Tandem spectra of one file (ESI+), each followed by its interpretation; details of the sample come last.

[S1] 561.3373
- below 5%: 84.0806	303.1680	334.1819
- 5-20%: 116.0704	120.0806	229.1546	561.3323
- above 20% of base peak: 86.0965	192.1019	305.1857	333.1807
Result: Fragments with one fitting formula: 120.0806 C8H10N+, 116.0704 C5H10NO2+, 86.0965 C5H12N+. Possible markers: 86.0965 (leucine or isoleucine immonium). No confident formula. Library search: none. Observed at 4.1 min.

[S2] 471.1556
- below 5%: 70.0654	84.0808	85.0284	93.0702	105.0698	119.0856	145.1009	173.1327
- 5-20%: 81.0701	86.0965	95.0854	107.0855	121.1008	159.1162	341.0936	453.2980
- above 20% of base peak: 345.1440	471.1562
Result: Fragments with one fitting formula: 173.1327 C13H17+, 159.1162 C12H15+, 145.1009 C11H13+, 121.1008 C9H13+, 119.0856 C9H11+, 107.0855 C8H11+, 105.0698 C8H9+, 95.0854 C7H11+, 93.0702 C7H9+, 86.0965 C5H12N+, 85.0284 C4H5O2+, 84.0808 C5H10N+, 81.0701 C6H9+, 70.0654 C4H8N+. Possible markers: 86.0965 (leucine or isoleucine immonium), 84.0808 (lysine or pipecolate immonium), 70.0654 (proline immonium). No confident formula. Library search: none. Observed at 4.1 min.

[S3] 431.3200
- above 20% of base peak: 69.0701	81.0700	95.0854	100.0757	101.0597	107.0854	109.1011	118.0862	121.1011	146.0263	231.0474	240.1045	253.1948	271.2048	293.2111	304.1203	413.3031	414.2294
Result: Fragments with one fitting formula: 121.1011 C9H13+, 118.0862 C5H12NO2+, 109.1011 C8H13+, 107.0854 C8H11+, 101.0597 C5H9O2+, 100.0757 C5H10NO+, 95.0854 C7H11+, 81.0700 C6H9+, 69.0701 C5H9+. No confident formula. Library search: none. Observed at 4.1 min.

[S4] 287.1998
- 5-20%: 69.0702 [C5H9+]	119.0856 [C9H11+ (C10H16O2 lost)]
- above 20% of base peak: 81.0701 [C6H9+]	93.0699 [C7H9+ (C12H18O2 lost)]	95.0855 [C7H11+ (C12H16O2 lost)]	105.0701 [C8H9+ (C11H18O2 lost)]	107.0853 [C8H11+ (C11H16O2 lost)]	109.1011 [C8H13+ (C11H14O2 lost)]	121.1013 [C9H13+ (C10H14O2 lost)]	133.1012 [C10H13+ (C9H14O2 lost)]	145.1012 [C11H13+ (C8H14O2 lost)]	147.1166 [C11H15+ (C8H12O2 lost)]	159.1163 [C12H15+ (C7H12O2 lost)]	213.1638 [C16H21+ (C3H6O2 lost)]	241.1949 [C18H25+ (CH2O2 lost)]	252.2327	270.2428	287.2004 [C19H27O2+ precursor]
Result: Ion formula C19H27O2+; adduct and structure open. Observed at 4.1 min.

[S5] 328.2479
- 5-20%: 69.0703 [C5H9+]	81.0699 [C6H9+]	86.0965	93.0700 [C7H9+]	105.0698 [C8H9+]	107.0854 [C8H11+]	119.0858 [C9H11+]	121.1013 [C9H13+]	145.1010 [C11H13+ (C7H21NO4 lost)]	159.1168 [C12H15+ (C6H19NO4 lost)]	185.1328	244.0431
- above 20% of base peak: 95.0856 [C7H11+]	109.1012 [C8H13+]	133.1012 [C10H13+ (C8H21NO4 lost)]	154.1221 [C9H16NO+ (C9H18O3 lost)]	172.1331 [C9H18NO2+ (C9H16O2 lost)]	216.1021
Result: Tentative composition C18H34NO4+. Observed at 4.2 min.

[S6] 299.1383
- below 5%: 93.0697 [C7H9+]	121.1013 [C9H13+ (C8H6N2O3 lost)]	212.1306 [C14H16N2+•]	240.1254 [C15H16N2O+•]	254.1174 [C16H16NO2+ (CH3NO lost)]
- 5-20%: 67.0545 [C5H7+]	81.0700 [C6H9+]	82.0734	95.0855 [C7H11+]	96.0888	109.1011 [C8H13+ (C9H6N2O3 lost)]	110.1045	225.1019 [C14H13N2O+ (C3H6O2 lost)]	262.2247	280.2350	284.1151 [C16H16N2O3+•]
- above 20% of base peak: 271.1437 [C16H19N2O2+ (CO lost)]	299.1385 [C17H19N2O3+ precursor]
Result: Tentative composition C17H19N2O3+. Another ion of the same compound would help confirm this. Observed at 4.4 min.

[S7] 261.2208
- 5-20%: 67.0545 [C5H7+ (C13H22O lost)]	79.0544 [C6H7+ (C12H22O lost)]	107.0854 [C8H11+ (C10H18O lost)]	109.1011 [C8H13+ (C10H16O lost)]	119.0855 [C9H11+ (C9H18O lost)]	131.0854 [C10H11+ (C8H18O lost)]	133.1012 [C10H13+ (C8H16O lost)]	145.1010 [C11H13+ (C7H16O lost)]	147.1167 [C11H15+ (C7H14O lost)]	149.1325 [C11H17+ (C7H12O lost)]	161.1325 [C12H17+ (C6H12O lost)]
- above 20% of base peak: 81.0700 [C6H9+ (C12H20O lost)]	93.0699 [C7H9+ (C11H20O lost)]	95.0855 [C7H11+ (C11H18O lost)]	121.1011 [C9H13+ (C9H16O lost)]	135.1167 [C10H15+ (C8H14O lost)]	243.2105 [C18H27+ (H2O lost)]	261.2209 [C18H29O+ precursor]
Result: Tentatively the lipid FA 18:3 (C18H30O2, [M+H-H2O]+). Observed at 4.4 min.

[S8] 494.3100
- 5-20%: 55.0547 [C4H7+]	147.1174 [C11H15+]	171.1018 [C9H15O3+]	394.2713 [C23H38O5+•]	412.2879	476.3240	494.3146 [C27H44NO7+ precursor]
- above 20% of base peak: 81.0699 [C6H9+]	95.0854 [C7H11+]	97.1009 [C7H13+]	107.0856 [C8H11+]	109.1009 [C8H13+]	124.0425	125.0961 [C8H13O+]	136.0757 [C8H10NO+]	165.0547 [C9H9O3+]	182.0811 [C9H12NO3+]	189.1120 [C9H17O4+]
Result: Tentative composition C27H44NO7+. Observed at 4.4 min.

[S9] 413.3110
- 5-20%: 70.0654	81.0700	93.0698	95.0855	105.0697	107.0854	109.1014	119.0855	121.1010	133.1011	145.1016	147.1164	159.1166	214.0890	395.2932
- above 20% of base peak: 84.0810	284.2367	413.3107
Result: Fragments with one fitting formula: 159.1166 C12H15+, 147.1164 C11H15+, 145.1016 C11H13+, 133.1011 C10H13+, 121.1010 C9H13+, 119.0855 C9H11+, 109.1014 C8H13+, 107.0854 C8H11+, 105.0697 C8H9+, 95.0855 C7H11+, 93.0698 C7H9+, 84.0810 C5H10N+, 81.0700 C6H9+, 70.0654 C4H8N+. Possible markers: 84.0810 (lysine or pipecolate immonium), 70.0654 (proline immonium). Tentative formulas, best first: C21H41N4O4+, score 0.32. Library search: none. Observed at 4.5 min.

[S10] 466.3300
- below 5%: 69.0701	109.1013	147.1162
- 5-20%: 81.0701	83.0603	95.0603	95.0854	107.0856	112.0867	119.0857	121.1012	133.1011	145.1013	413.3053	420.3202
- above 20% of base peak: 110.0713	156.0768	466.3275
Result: Fragments with one fitting formula: 156.0768 C6H10N3O2+, 145.1013 C11H13+, 133.1011 C10H13+, 121.1012 C9H13+, 119.0857 C9H11+, 112.0867 C5H10N3+, 110.0713 C5H8N3+, 107.0856 C8H11+, 95.0854 C7H11+, 95.0603 C5H7N2+, 83.0603 C4H7N2+, 81.0701 C6H9+. Possible markers: 110.0713 (histidine immonium). No confident formula. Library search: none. Observed at 4.5 min.

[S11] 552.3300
- below 5%: 60.0812	81.0699 [C6H9+]	95.0855 [C7H11+]	107.0855 [C8H11+]	109.1010 [C8H13+]	119.0856	133.1011	135.1167 [C10H15+]	452.2426	534.3185	552.3242 [C26H51NO9P+ precursor]
- 5-20%: 124.9998 [C2H6O4P+]	430.2921 [C19H45NO7P+ (C7H6O2 lost)]
- above 20% of base peak: 86.0965 [C5H12N+]	104.1069 [C5H14NO+]	184.0732 [C5H15NO4P+]
Result: Tentatively the lipid LPC 18:2;O2 (C26H50NO9P, [M+H]+). Observed at 4.5 min.

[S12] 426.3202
- 5-20%: 81.0700 [C6H9+]	95.0854 [C7H11+]	105.0698 [C8H9+]	119.0855 [C9H11+]	121.1011 [C9H13+]	133.1012 [C10H13+]	135.1167 [C10H15+]	145.1011 [C11H13+]	147.1167 [C11H15+]	161.1324 [C12H17+]	173.1324 [C13H17+]	319.2416	356.2674
- above 20% of base peak: 85.0285 [C4H5O2+]	159.1167 [C12H15+]	337.2522 [C24H33O+ (H11NO4 lost)]	355.2630 [C24H35O2+ (H9NO3 lost)]	373.2739 [C24H37O3+ (2 H2O + NH3 lost)]
Result: Likely Muricholic acid, CC(CCC(=O)O)C1CCC2C3C(O)C(O)C4CC(O)CCC4(C)C3CCC12C (C24H40O5, [M+NH4]+). Observed at 4.5 min.
Candidates for C24H40O5 [M+NH4]+, with the chance of each: Muricholic acid, CC(CCC(=O)O)C1CCC2C3C(O)C(O)C4CC(O)CCC4(C)C3CCC12C, p=73%; CC(CCC(=O)O)C1CCC2C3C(O)CC4CC(O)CCC4(C)C3C(O)CC12C, p=5%; not listed, p=22%

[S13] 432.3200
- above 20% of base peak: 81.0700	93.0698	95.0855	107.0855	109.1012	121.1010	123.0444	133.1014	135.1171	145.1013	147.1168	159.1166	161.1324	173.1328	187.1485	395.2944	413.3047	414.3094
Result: Fragments with one fitting formula: 173.1328 C13H17+, 161.1324 C12H17+, 159.1166 C12H15+, 147.1168 C11H15+, 145.1013 C11H13+, 135.1171 C10H15+, 133.1014 C10H13+, 123.0444 C7H7O2+, 121.1010 C9H13+, 109.1012 C8H13+, 107.0855 C8H11+, 95.0855 C7H11+, 93.0698 C7H9+, 81.0700 C6H9+. No confident formula. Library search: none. Observed at 4.7 min.

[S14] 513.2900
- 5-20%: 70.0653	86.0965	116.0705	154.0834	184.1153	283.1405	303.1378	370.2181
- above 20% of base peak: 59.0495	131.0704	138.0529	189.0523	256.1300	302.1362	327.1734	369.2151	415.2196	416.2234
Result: Fragments with one fitting formula: 131.0704 C6H11O3+, 116.0705 C5H10NO2+, 86.0965 C5H12N+, 70.0653 C4H8N+, 59.0495 C3H7O+. Possible markers: 86.0965 (leucine or isoleucine immonium). No confident formula. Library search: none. Observed at 4.7 min.

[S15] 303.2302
- above 20% of base peak: 81.0700 [C6H9+]	93.0697 [C7H9+]	95.0855 [C7H11+]	105.0699 [C8H9+ (C12H22O2 lost)]	107.0855 [C8H11+ (C12H20O2 lost)]	109.1015 [C8H13+ (C12H18O2 lost)]	119.0852 [C9H11+ (C11H20O2 lost)]	121.1010 [C9H13+ (C11H18O2 lost)]	124.0757	133.1010 [C10H13+ (C10H18O2 lost)]	135.0803 [C9H11O+ (C11H20O lost)]	135.1166 [C10H15+ (C10H16O2 lost)]	147.1166 [C11H15+ (C9H16O2 lost)]	175.1116 [C12H15O+ (C8H16O lost)]	180.1018	207.0651	285.2208 [C20H29O+ (H2O lost)]	303.2309 [C20H31O2+ precursor]
Result: Ion formula C20H31O2+; adduct and structure open. Observed at 4.7 min.

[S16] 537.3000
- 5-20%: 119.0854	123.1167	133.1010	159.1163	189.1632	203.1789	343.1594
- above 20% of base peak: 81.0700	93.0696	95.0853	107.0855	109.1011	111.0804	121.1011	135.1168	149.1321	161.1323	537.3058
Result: Fragments with one fitting formula: 161.1323 C12H17+, 159.1163 C12H15+, 149.1321 C11H17+, 135.1168 C10H15+, 133.1010 C10H13+, 123.1167 C9H15+, 121.1011 C9H13+, 119.0854 C9H11+, 111.0804 C7H11O+, 109.1011 C8H13+, 107.0855 C8H11+, 95.0853 C7H11+, 93.0696 C7H9+, 81.0700 C6H9+. No confident formula. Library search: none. Observed at 4.7 min.

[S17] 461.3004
- 5-20%: 81.0699 [C6H9+]	85.0283 [C4H5O2+]	95.0856 [C7H11+]	105.0698 [C8H9+]	107.0850 [C8H11+]	116.0704 [C5H10NO2+]	120.0809 [C8H10N+]	133.0647 [C9H9O+]	208.0966 [C11H14NO3+]
- above 20% of base peak: 69.0701 [C5H9+]	84.0808 [C5H10N+]	130.0862 [C6H12NO2+]	274.1431 [C16H20NO3+ (C10H21NO2 lost)]	337.1753 [C17H25N2O5+ (C9H16 lost)]	375.2270 [C21H31N2O4+ (C5H10O lost)]	393.2381 [C21H33N2O5+ (C5H8 lost)]	405.2379 [C22H33N2O5+ (C4H8 lost)]	461.2995 [C26H41N2O5+ precursor]
Result: Likely formula C26H40N2O5 ([M+H]+, ion C26H41N2O5+). Observed at 4.7 min.

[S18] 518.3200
- below 5%: 70.0652 [C4H8N+]	95.0852 [C7H11+]	105.0693 [C8H9+]	109.1014	119.0849 [C9H11+]	121.1015 [C9H13+]	136.0754 [C8H10NO+]	159.0517
- 5-20%: 60.0812 [C3H10N+]	69.0702 [C5H9+]	81.0701 [C6H9+]	85.0284 [C4H5O2+]	107.0857 [C8H11+]	518.3231 [C26H49NO7P+ precursor]
- above 20% of base peak: 86.0964 [C5H12N+]	104.1070 [C5H14NO+]	184.0732 [C5H15NO4P+]	188.0712 [C11H10NO2+]
Result: Likely formula C26H48NO7P ([M+H]+, ion C26H49NO7P+). Observed at 4.8 min.

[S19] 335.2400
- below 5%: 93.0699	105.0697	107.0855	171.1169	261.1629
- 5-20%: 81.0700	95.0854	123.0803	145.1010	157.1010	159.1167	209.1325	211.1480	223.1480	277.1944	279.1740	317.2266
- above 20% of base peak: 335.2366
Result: Fragments with one fitting formula: 159.1167 C12H15+, 145.1010 C11H13+, 123.0803 C8H11O+, 107.0855 C8H11+, 105.0697 C8H9+, 95.0854 C7H11+, 93.0699 C7H9+, 81.0700 C6H9+. No confident formula. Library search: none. Observed at 4.9 min.

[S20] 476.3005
- 5-20%: 91.0542 [C7H7+]	93.0700 [C7H9+]	95.0852 [C7H11+]	121.1010 [C9H13+]	133.1013 [C10H13+]	157.1011 [C12H13+]	159.1171 [C12H15+]
- above 20% of base peak: 60.0812 [C3H10N+]	79.0543 [C6H7+]	81.0700 [C6H9+]	85.0284 [C4H5O2+]	107.0855 [C8H11+]	109.1011 [C8H13+]	119.0854 [C9H11+]	131.0855 [C10H11+]	145.1007 [C11H13+]	440.3139	458.3253
Result: Tentatively the lipid CAR 20:6;O2 (C27H41NO6, [M+H]+). Observed at 4.9 min.

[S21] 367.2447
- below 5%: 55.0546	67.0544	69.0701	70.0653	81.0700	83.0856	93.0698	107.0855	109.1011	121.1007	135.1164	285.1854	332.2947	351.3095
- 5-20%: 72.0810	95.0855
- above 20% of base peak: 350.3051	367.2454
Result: Tentative composition C19H36NaO5+. A better scan would help confirm this. Observed at 4.9 min.

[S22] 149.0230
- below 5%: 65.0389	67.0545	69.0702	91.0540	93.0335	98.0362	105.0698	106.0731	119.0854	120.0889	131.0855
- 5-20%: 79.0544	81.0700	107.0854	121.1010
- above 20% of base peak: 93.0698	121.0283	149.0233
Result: Ion formula C8H5O3+; adduct and structure open. Observed at 5.0 min.

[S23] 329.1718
- below 5%: 67.0545 [C5H7+]	119.0854 [C9H11+]	121.0282 [C7H5O2+]	133.1011 [C10H13+ (C8H13NaO4 lost)]	135.1173 [C10H15+ (C8H11NaO4 lost)]	145.1005 [C11H13+ (C7H13NaO4 lost)]	149.1324 [C11H17+ (C7H9NaO4 lost)]	161.1319 [C12H17+ (C6H9NaO4 lost)]	255.2115
- 5-20%: 81.0701 [C6H9+]	93.0697 [C7H9+]	95.0856 [C7H11+]	107.0854 [C8H11+]	109.1012 [C8H13+]	121.1009 [C9H13+]	147.1164 [C11H15+ (C7H11NaO4 lost)]	159.1165 [C12H15+ (C6H11NaO4 lost)]
- above 20% of base peak: 329.1719 [C18H26NaO4+ precursor]
Result: Tentative composition C18H26NaO4+. Observed at 5.2 min.

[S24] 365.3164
- 5-20%: 67.0545 [C5H7+]	81.0700 [C6H9+]	93.0698 [C7H9+]	95.0855 [C7H11+]	109.1012 [C8H13+]	119.0854 [C9H11+]	121.1010 [C9H13+]	133.1010 [C10H13+]	135.1166 [C10H15+]	145.1011 [C11H13+]	147.1169 [C11H15+]	149.1329 [C11H17+]	158.9965	159.1168 [C12H15+]	161.1325 [C12H17+]
- above 20% of base peak: 72.0811 [C4H10N+]	348.2898 [C22H38NO2+ (NH3 lost)]	365.3169 [C22H41N2O2+ precursor]
Result: Tentatively the lipid FA 18:3;O amide of putrescine (C22H40N2O2, [M+H]+). Observed at 5.2 min.

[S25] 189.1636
- 5-20%: 81.0700 [C6H9+ (C8H12 lost)]	83.0858 [C6H11+ (C8H10 lost)]	91.0542 [C7H7+ (C7H14 lost)]	97.1014 [C7H13+ (C7H8 lost)]	107.0855 [C8H11+ (C6H10 lost)]	109.1014 [C8H13+ (C6H8 lost)]	121.1012 [C9H13+ (C5H8 lost)]	125.0959	146.0602	161.1329 [C12H17+ (C2H4 lost)]	172.0395
- above 20% of base peak: 95.0855 [C7H11+ (C7H10 lost)]	105.0699 [C8H9+ (C6H12 lost)]	119.0855 [C9H11+ (C5H10 lost)]	133.1012 [C10H13+ (C4H8 lost)]	147.1168 [C11H15+ (C3H6 lost)]	162.0550	189.1638 [C14H21+ precursor]
Result: Ion formula C14H21+; adduct and structure open. Observed at 5.2 min.
Candidates for C14H22O [M+H-H2O]+, with the chance of each: C=C(C)C1CCC2(C)CCC(O)C=C2C1, p=6%; CC1(O)CCC2C=CCC3C(C21)C3(C)C (in silico), p=3%; CC1=CC2(C=CC(C)O2)C(C(C)C)CC1, p=3%; not listed, p=88%

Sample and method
Sample origin: Homo sapiens
Instrument: Q Exactive
Study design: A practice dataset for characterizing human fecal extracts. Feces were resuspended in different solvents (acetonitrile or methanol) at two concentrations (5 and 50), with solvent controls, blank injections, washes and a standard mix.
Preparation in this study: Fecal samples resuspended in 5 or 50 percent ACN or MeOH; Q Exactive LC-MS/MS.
Extract: 50% methanol
Material: feces
Data set: Fecal characterization test dataset
MassIVE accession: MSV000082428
